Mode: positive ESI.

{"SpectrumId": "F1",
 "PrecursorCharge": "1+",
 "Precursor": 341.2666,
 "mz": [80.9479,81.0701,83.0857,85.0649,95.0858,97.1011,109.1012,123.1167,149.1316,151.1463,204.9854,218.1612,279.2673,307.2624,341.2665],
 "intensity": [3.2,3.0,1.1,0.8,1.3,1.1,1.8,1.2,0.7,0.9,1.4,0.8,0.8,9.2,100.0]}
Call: Tentative composition C18H38NaO4+. Elutes at 10.8 min.

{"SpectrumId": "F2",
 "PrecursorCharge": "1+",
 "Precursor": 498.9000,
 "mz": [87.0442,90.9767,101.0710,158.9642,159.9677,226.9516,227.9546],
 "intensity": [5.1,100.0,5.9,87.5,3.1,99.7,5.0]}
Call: Likely salt cluster ion: C7H3O10F6Na6+. Elutes at 10.8 min.

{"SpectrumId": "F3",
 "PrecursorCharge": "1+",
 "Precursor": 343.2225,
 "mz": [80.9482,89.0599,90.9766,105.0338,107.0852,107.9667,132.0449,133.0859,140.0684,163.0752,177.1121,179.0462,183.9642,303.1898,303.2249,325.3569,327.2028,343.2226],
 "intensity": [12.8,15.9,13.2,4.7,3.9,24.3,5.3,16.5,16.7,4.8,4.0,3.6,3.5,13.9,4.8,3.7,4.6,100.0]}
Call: Tentative composition C17H31N2O5+. Elutes at 10.8 min.

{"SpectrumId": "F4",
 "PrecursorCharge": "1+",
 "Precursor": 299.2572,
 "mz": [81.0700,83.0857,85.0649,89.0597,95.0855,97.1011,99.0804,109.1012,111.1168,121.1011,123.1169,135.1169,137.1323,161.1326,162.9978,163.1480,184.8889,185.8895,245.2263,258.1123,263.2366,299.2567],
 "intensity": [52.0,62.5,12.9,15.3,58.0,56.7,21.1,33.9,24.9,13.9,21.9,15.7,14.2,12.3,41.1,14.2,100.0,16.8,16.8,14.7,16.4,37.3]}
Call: Ion C18H35O3+, likely [M+H]+ of C18H34O3; structure open. A better scan would help confirm this. Elutes at 10.7 min.
Structure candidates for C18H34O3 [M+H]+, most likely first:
FA 18:1+1O, CCCCCCCCC1OC1CCCCCCCC(=O)O 0.28
10-Oxooctadecanoic acid, CCCCCCCCC(=O)CCCCCCCCC(=O)O 0.04
12-Oxooctadecanoic acid, CCCCCCC(=O)CCCCCCCCCCC(=O)O 0.03
something else 0.65

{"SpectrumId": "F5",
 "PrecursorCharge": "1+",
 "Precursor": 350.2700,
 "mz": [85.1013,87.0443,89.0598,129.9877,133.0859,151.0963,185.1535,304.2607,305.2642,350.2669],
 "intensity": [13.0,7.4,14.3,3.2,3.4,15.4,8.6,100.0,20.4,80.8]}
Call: Tentative composition C21H36NO3+. Elutes at 10.8 min.

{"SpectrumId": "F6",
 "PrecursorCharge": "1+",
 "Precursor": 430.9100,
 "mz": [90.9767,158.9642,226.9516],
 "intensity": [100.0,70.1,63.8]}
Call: Likely inorganic or metal-containing ion. Elutes at 10.8 min.

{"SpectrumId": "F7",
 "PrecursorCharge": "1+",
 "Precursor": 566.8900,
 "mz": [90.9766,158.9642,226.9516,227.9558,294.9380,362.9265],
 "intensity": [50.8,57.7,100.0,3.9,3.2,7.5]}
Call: Likely inorganic or metal-containing ion. Elutes at 10.7 min.

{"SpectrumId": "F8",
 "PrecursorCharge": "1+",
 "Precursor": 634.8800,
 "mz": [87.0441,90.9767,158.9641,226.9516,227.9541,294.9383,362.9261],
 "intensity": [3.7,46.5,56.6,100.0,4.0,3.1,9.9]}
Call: Likely inorganic or metal-containing ion. Elutes at 10.8 min.

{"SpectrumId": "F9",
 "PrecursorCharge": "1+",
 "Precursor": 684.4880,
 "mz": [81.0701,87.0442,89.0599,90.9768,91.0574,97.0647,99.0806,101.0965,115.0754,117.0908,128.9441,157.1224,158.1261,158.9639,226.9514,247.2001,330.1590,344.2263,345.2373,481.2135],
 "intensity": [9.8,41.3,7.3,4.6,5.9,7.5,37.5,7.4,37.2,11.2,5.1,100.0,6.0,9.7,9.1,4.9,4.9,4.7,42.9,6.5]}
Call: Not annotated. Elutes at 10.8 min.

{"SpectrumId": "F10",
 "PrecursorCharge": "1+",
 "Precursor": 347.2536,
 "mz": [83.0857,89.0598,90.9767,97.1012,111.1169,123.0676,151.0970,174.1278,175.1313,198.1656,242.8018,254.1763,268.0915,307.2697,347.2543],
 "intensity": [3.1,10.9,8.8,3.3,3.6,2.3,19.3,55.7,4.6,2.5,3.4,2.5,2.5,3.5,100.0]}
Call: Possibly a dimer of the ion at 174.1278. Tentative formulas, best first: C17H35N2O5+, score 0.38. Elutes at 10.8 min.

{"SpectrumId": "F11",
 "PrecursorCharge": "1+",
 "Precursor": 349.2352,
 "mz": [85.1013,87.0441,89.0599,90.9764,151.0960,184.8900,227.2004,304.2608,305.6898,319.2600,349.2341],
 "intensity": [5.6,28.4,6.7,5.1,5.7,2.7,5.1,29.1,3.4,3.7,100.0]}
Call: No annotation. Elutes at 10.7 min.

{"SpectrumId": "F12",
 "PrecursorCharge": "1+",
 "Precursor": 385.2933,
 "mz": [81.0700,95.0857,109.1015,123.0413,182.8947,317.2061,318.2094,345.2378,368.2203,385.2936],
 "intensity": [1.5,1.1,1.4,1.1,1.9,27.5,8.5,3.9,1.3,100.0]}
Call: Ion formula C20H42NaO5+; adduct and structure open. Another ion of the same compound would help confirm this. Elutes at 10.8 min.

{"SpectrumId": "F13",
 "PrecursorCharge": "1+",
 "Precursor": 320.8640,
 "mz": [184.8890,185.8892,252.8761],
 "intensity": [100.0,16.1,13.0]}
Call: Likely inorganic or metal-containing ion. Elutes at 10.8 min.

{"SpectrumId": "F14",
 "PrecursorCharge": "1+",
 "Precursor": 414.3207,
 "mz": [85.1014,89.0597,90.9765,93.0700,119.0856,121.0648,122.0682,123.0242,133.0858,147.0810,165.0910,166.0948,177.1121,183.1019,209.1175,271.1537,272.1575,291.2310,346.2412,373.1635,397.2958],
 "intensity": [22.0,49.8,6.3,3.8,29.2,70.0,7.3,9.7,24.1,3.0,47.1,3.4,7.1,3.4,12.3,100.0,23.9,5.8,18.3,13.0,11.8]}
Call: Tentatively nonoxynol 4, CCCCCCCCCc1ccc(OCCOCCOCCOCCO)cc1 or a related isomer (C23H40O5, [M+NH4]+). Elutes at 10.7 min.
Structure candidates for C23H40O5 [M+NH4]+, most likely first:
CCCCCCC(C)(C)c1ccc(OCCOCCOCCOCCO)cc1 0.30
nonoxynol 4, CCCCCCCCCc1ccc(OCCOCCOCCOCCO)cc1 0.19
something else 0.51

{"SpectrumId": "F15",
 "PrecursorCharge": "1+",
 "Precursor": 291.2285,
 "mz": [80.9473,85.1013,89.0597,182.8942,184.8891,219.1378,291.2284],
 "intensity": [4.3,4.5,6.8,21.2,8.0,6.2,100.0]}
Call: Tentative composition C17H32NaO2+. A better scan would help confirm this. Elutes at 10.8 min.

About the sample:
Instrument: Q Exactive
Run type: blank
Method: positive mode
Study: Marine DOM Hawaii K-Bay Survey
